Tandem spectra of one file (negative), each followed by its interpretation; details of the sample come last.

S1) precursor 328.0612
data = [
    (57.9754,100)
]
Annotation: Likely inorganic or metal-containing ion. This scan alone may not settle the call. Collision energy 25.

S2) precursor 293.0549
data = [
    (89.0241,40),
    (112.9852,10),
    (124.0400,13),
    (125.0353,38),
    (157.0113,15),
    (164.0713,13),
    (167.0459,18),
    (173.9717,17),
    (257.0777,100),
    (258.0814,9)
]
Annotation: Tentatively 5-Methyluridine, Cc1cn(C2OC(CO)C(O)C2O)c(=O)[nH]c1=O (C10H14N2O6, [M+Cl]-). Collision energy 25.
Peak formulas, by exact mass: 257.0777 C10H13N2O6-; 173.9717 C6H3ClO4-•; 167.0459 C7H7N2O3-; 164.0713 C9H10NO2-; 125.0353 C5H5N2O2-; 124.0400 C6H6NO2-; 89.0241 C3H5O3-
Ranked candidates for C10H14N2O6 [M+Cl]-: 5-Methyluridine, Cc1cn(C2OC(CO)C(O)C2O)c(=O)[nH]c1=O, p=0.61; Cc1cn(C2COC(CO)(CO)O2)c(=O)[nH]c1=O, p=0.08; Cc1cc(=O)[nH]c(=O)n1C1OC(CO)C(O)C1O, p=0.05; Cc1cn(C2OCC(O)(CO)C2O)c(=O)[nH]c1=O, p=0.05; something else, p=0.21

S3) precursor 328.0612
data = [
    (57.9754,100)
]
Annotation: Likely inorganic or metal-containing ion. This scan alone may not settle the call. Collision energy 30.

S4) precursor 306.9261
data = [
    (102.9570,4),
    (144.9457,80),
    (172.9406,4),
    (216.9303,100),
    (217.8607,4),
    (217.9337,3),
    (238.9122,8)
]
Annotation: Likely inorganic or metal-containing ion. Collision energy 20.

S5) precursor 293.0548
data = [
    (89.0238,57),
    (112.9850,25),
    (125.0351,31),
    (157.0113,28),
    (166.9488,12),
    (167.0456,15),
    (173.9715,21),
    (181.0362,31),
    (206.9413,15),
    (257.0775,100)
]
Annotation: Tentatively 5-Methyluridine, Cc1cn(C2OC(CO)C(O)C2O)c(=O)[nH]c1=O (C10H14N2O6, [M+Cl]-). Collision energy 25.
Peak formulas, by exact mass: 257.0775 C10H13N2O6-; 173.9715 C6H3ClO4-•; 167.0456 C7H7N2O3-; 125.0351 C5H5N2O2-; 89.0238 C3H5O3-
Ranked candidates for C10H14N2O6 [M+Cl]-: 5-Methyluridine, Cc1cn(C2OC(CO)C(O)C2O)c(=O)[nH]c1=O, p=0.60; Cc1cn(C2COC(CO)(CO)O2)c(=O)[nH]c1=O, p=0.08; Cc1cc(=O)[nH]c(=O)n1C1OC(CO)C(O)C1O, p=0.05; Cc1cn(C2OCC(O)(CO)C2O)c(=O)[nH]c1=O, p=0.05; something else, p=0.22

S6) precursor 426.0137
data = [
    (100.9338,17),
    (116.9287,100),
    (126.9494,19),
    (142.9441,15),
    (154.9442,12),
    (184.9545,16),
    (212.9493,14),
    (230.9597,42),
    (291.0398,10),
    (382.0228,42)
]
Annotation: Likely inorganic or metal-containing ion. Collision energy 30.

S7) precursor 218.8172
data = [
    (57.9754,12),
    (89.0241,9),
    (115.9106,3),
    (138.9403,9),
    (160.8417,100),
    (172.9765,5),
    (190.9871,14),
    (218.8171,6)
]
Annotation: Likely inorganic or metal-containing ion. Collision energy 20.

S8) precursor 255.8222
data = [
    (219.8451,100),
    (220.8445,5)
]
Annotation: Likely inorganic or metal-containing ion. This scan alone may not settle the call. Collision energy 30.

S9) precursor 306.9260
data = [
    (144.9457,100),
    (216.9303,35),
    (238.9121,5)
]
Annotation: Likely inorganic or metal-containing ion. Collision energy 25.

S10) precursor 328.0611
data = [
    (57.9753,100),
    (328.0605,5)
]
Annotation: Likely inorganic or metal-containing ion. This scan alone may not settle the call. Collision energy 10.

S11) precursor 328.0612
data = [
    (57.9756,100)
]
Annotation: Likely inorganic or metal-containing ion. Collision energy 50.

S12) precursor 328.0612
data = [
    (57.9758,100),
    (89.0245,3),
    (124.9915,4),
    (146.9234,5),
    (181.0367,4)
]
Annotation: Likely inorganic or metal-containing ion. Collision energy 20.

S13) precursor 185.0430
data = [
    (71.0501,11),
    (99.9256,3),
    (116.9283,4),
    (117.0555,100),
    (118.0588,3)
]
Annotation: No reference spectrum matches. Formula: undetermined. Fragments with one fitting formula: 117.0555 C5H9O3-, 71.0501 C4H7O-. Collision energy 25.

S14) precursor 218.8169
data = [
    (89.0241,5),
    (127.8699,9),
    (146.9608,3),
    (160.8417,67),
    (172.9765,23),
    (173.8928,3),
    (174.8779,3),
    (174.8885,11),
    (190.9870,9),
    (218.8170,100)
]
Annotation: Likely inorganic or metal-containing ion. Collision energy 10.

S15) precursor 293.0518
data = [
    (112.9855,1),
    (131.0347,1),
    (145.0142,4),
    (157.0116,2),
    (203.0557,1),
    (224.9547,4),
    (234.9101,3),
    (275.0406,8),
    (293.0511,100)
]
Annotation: Tentative composition C10H13O10-. This scan alone may not settle the call. Collision energy 10.
Peak formulas, by exact mass: 293.0511 C10H13O10- (precursor); 275.0406 C10H11O9-; 203.0557 C8H11O6-; 145.0142 C5H5O5-; 131.0347 C5H7O4-
Ranked candidates for C10H14O10 [M-H]-: 2,3,4,5,7,8,9,10-octahydroxy-6-oxodeca-7,9-dienal, O=CC(O)C(O)C(O)C(O)C(=O)C(O)=C(O)C(O)=CO, p=0.06; O=CC(O)C(O)C(O)C(O)C(O)C(=CC(=O)O)C(=O)O, p=0.04; something else, p=0.90

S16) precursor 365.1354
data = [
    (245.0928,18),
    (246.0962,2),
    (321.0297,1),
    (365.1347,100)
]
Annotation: [M-H]- of C17H22N2O7; a weak lead is Tryptophan 2-C-mannoside, NC(Cc1c(C2OC(CO)C(O)C(O)C2O)[nH]c2ccccc12)C(=O)O or something close to it. This scan alone may not settle the call. Collision energy 10.
Peak formulas, by exact mass: 365.1347 C17H21N2O7- (precursor); 245.0928 C13H13N2O3-
Ranked candidates for C17H22N2O7 [M-H]-: Tryptophan 2-C-mannoside, NC(Cc1c(C2OC(CO)C(O)C(O)C2O)[nH]c2ccccc12)C(=O)O, p=0.35; O=C(O)C1Cc2c([nH]c3ccccc23)C(C(O)C(O)C(O)C(O)CO)N1, p=0.12; something else, p=0.53

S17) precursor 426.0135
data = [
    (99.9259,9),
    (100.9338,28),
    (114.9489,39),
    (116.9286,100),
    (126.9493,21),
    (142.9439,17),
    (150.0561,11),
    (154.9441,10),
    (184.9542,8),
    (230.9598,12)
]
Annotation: Likely inorganic or metal-containing ion. Collision energy 50.

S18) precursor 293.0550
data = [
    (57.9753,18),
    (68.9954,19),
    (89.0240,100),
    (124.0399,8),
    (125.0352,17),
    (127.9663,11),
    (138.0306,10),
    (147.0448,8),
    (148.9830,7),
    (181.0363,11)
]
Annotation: Tentatively 5-Methyluridine, Cc1cn(C2OC(CO)C(O)C2O)c(=O)[nH]c1=O (C10H14N2O6, [M+Cl]-). This scan alone may not settle the call. Collision energy 50.
Peak formulas, by exact mass: 148.9830 C2HN2O6-; 147.0448 C9H7O2-; 125.0352 C5H5N2O2-; 124.0399 C6H6NO2-; 89.0240 C3H5O3-
Ranked candidates for C10H14N2O6 [M+Cl]-: 5-Methyluridine, Cc1cn(C2OC(CO)C(O)C2O)c(=O)[nH]c1=O, p=0.57; Cc1cn(C2COC(CO)(CO)O2)c(=O)[nH]c1=O, p=0.07; Cc1cc(=O)[nH]c(=O)n1C1OC(CO)C(O)C1O, p=0.05; Cc1cn(C2OCC(O)(CO)C2O)c(=O)[nH]c1=O, p=0.05; something else, p=0.26

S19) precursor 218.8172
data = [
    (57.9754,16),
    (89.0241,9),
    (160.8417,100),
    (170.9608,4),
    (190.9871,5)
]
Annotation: Likely inorganic or metal-containing ion. Collision energy 30.

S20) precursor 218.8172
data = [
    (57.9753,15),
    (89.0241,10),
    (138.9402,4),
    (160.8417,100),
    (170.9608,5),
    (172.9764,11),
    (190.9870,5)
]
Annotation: Likely inorganic or metal-containing ion. Collision energy 25.

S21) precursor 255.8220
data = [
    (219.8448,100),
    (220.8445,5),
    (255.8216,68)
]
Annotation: Likely inorganic or metal-containing ion. This scan alone may not settle the call. Collision energy 10.

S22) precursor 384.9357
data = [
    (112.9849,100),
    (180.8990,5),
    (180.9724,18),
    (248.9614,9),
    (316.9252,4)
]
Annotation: Likely inorganic or metal-containing ion. Collision energy 20.

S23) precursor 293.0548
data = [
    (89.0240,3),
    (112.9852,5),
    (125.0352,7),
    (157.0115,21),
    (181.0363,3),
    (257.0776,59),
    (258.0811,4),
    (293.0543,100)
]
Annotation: Tentatively 5-Methyluridine, Cc1cn(C2OC(CO)C(O)C2O)c(=O)[nH]c1=O (C10H14N2O6, [M+Cl]-). Collision energy 10.
Peak formulas, by exact mass: 293.0543 C10H14ClN2O6- (precursor); 257.0776 C10H13N2O6-; 125.0352 C5H5N2O2-; 89.0240 C3H5O3-
Ranked candidates for C10H14N2O6 [M+Cl]-: 5-Methyluridine, Cc1cn(C2OC(CO)C(O)C2O)c(=O)[nH]c1=O, p=0.59; Cc1cn(C2COC(CO)(CO)O2)c(=O)[nH]c1=O, p=0.08; Cc1cc(=O)[nH]c(=O)n1C1OC(CO)C(O)C1O, p=0.05; Cc1cn(C2OCC(O)(CO)C2O)c(=O)[nH]c1=O, p=0.05; something else, p=0.23

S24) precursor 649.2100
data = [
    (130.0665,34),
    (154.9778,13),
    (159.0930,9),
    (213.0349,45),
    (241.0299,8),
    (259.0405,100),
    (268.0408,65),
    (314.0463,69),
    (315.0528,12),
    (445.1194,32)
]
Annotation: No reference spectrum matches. Formula: undetermined. Fragments with one fitting formula: 159.0930 C10H11N2-, 130.0665 C9H8N-. Collision energy 50.

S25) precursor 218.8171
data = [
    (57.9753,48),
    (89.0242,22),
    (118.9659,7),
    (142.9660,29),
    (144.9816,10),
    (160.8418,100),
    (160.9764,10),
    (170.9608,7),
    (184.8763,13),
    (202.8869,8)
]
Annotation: Likely inorganic or metal-containing ion. Collision energy 50.

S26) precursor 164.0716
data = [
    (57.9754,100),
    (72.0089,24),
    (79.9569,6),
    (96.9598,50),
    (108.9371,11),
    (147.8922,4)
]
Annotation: Tentative composition C9H10NO2-. Some main peaks are unassigned, so the spectrum may be mixed. Collision energy 50.

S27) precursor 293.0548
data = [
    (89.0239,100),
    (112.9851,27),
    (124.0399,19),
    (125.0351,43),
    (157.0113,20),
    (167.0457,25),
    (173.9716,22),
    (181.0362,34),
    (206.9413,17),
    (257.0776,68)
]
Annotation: Tentatively 5-Methyluridine, Cc1cn(C2OC(CO)C(O)C2O)c(=O)[nH]c1=O (C10H14N2O6, [M+Cl]-). Collision energy 30.
Peak formulas, by exact mass: 257.0776 C10H13N2O6-; 173.9716 C6H3ClO4-•; 167.0457 C7H7N2O3-; 125.0351 C5H5N2O2-; 124.0399 C6H6NO2-; 89.0239 C3H5O3-
Ranked candidates for C10H14N2O6 [M+Cl]-: 5-Methyluridine, Cc1cn(C2OC(CO)C(O)C2O)c(=O)[nH]c1=O, p=0.59; Cc1cn(C2COC(CO)(CO)O2)c(=O)[nH]c1=O, p=0.08; Cc1cc(=O)[nH]c(=O)n1C1OC(CO)C(O)C1O, p=0.05; Cc1cn(C2OCC(O)(CO)C2O)c(=O)[nH]c1=O, p=0.05; something else, p=0.23

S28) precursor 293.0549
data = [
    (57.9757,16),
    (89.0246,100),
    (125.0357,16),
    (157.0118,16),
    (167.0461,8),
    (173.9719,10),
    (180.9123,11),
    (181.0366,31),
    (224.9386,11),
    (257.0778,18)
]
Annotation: Tentatively 5-Methyluridine, Cc1cn(C2OC(CO)C(O)C2O)c(=O)[nH]c1=O (C10H14N2O6, [M+Cl]-). Collision energy 30.
Peak formulas, by exact mass: 257.0778 C10H13N2O6-; 167.0461 C7H7N2O3-; 125.0357 C5H5N2O2-; 89.0246 C3H5O3-
Ranked candidates for C10H14N2O6 [M+Cl]-: 5-Methyluridine, Cc1cn(C2OC(CO)C(O)C2O)c(=O)[nH]c1=O, p=0.59; Cc1cn(C2COC(CO)(CO)O2)c(=O)[nH]c1=O, p=0.08; Cc1cc(=O)[nH]c(=O)n1C1OC(CO)C(O)C1O, p=0.05; Cc1cn(C2OCC(O)(CO)C2O)c(=O)[nH]c1=O, p=0.05; something else, p=0.23

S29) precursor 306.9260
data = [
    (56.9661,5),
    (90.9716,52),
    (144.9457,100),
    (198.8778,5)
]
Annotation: Likely inorganic or metal-containing ion. Collision energy 50.

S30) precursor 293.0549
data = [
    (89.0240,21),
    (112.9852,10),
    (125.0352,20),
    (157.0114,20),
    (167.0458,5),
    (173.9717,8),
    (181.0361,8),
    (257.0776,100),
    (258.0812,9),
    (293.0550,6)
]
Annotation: Tentatively 5-Methyluridine, Cc1cn(C2OC(CO)C(O)C2O)c(=O)[nH]c1=O (C10H14N2O6, [M+Cl]-). Collision energy 20.
Peak formulas, by exact mass: 293.0550 C10H14ClN2O6- (precursor); 257.0776 C10H13N2O6-; 167.0458 C7H7N2O3-; 125.0352 C5H5N2O2-; 89.0240 C3H5O3-
Ranked candidates for C10H14N2O6 [M+Cl]-: 5-Methyluridine, Cc1cn(C2OC(CO)C(O)C2O)c(=O)[nH]c1=O, p=0.61; Cc1cn(C2COC(CO)(CO)O2)c(=O)[nH]c1=O, p=0.08; Cc1cc(=O)[nH]c(=O)n1C1OC(CO)C(O)C1O, p=0.05; Cc1cn(C2OCC(O)(CO)C2O)c(=O)[nH]c1=O, p=0.05; something else, p=0.21

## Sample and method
Study organism: Homo sapiens
Project: Recurrent unidentified spectra of human plasma (consensus spectra)
